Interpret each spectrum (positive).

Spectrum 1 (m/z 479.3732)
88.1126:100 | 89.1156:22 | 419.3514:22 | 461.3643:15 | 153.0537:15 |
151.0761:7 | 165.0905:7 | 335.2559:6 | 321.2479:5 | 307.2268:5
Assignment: Losses from the precursor: C2H4O2 to 419.3514. Small ions: 88.1126 C5H14N+. Formula: undetermined. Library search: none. tR 4.1 min.

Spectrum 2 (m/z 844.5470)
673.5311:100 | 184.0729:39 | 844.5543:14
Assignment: Tentatively the lipid PC 38:6;O (C46H80NO9P, [M+Na]+). This ion alone may not settle the call. Confidence 0.64. tR 4.4 min.

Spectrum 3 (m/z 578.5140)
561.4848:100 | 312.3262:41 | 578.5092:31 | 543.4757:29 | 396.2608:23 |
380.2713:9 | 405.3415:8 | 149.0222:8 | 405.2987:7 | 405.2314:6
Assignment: Losses from the precursor: NH3 to 561.4848, H2O + NH3 to 543.4757. Best ion formula, uncertain: C36H68NO4+. Confidence 0.81. tR 4.4 min.

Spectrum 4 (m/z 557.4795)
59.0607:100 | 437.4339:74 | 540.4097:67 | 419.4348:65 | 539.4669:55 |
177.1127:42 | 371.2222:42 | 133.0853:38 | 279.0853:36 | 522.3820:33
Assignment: Losses from the precursor: H2O to 539.4669. Small ions: 59.0607 C2H7N2+. Formula: undetermined. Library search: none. tR 4.2 min.

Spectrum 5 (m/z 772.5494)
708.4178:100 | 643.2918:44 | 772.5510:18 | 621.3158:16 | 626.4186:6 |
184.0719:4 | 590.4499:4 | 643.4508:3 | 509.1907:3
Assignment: Best ion formula, uncertain: C42H79NO9P+. This scan alone may not settle the call. Some main peaks are unassigned, so the spectrum may be mixed. tR 4.6 min.

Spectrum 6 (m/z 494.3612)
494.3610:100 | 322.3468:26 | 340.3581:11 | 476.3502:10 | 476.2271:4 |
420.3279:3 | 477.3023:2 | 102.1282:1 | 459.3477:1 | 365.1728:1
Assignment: Losses from the precursor: H2O to 476.3502. Likely the lipid LPE O-20:1 (C25H52NO6P, [M+H]+). Confidence 0.88. tR 3.8 min.

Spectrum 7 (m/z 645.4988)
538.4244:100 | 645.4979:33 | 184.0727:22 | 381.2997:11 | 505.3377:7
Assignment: C35H70N2O6P+; most likely C35H69N2O6P as [M+H]+. No structure assigned. Likely class: Sphingolipids. Confidence 0.80. tR 3.7 min.

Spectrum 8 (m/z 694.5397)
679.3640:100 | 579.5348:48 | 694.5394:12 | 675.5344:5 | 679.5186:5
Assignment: Best ion formula, uncertain: C37H77NO8P+. Some main peaks are unassigned, so the spectrum may be mixed. tR 4.5 min.

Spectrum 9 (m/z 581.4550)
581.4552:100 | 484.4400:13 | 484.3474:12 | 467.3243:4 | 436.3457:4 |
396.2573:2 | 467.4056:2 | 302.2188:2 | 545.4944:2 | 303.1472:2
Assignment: Composition C36H62NaO4+; not identified further. This ion alone may not settle the call. tR 4.0 min.

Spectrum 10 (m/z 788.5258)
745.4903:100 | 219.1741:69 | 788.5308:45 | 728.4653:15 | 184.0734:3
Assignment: Best ion formula, uncertain: C45H75NO8P+. tR 4.2 min.

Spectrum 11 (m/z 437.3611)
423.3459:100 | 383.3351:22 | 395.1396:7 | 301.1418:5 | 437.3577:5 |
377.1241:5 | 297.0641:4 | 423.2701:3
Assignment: Candidate ion formulas, none certain: C27H49O4+ 0.59. If right, neutral C27H48O4, [M+H]+. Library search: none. tR 3.6 min.

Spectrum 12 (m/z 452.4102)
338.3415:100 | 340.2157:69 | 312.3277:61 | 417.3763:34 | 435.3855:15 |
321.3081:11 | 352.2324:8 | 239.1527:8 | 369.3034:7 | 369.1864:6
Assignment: Main product ions: 435.3855 C28H51O3+, 338.3415 C22H44NO+, 312.3277 C20H42NO+. Best ion formula, uncertain: C28H54NO3+. Confidence 0.66. tR 4.0 min.

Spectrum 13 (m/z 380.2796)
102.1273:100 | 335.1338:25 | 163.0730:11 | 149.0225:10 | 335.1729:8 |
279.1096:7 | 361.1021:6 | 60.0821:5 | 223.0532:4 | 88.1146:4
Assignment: Best ion formula, uncertain: C22H38NO4+. Likely class: Benzene and substituted derivatives. Confidence 0.67. tR 4.6 min.

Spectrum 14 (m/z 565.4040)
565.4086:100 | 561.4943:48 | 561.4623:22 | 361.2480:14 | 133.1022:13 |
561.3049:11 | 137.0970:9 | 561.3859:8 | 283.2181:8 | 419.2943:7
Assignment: Small ions: 137.0970 C9H13O+, 133.1022 C10H13+. Formula: undetermined. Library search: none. tR 4.3 min.

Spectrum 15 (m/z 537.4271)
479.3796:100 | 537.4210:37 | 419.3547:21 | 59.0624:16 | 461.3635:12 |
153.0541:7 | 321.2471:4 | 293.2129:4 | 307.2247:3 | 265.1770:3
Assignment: Candidate ion formulas, none certain: C31H57N2O5+ 0.34. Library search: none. tR 4.1 min.

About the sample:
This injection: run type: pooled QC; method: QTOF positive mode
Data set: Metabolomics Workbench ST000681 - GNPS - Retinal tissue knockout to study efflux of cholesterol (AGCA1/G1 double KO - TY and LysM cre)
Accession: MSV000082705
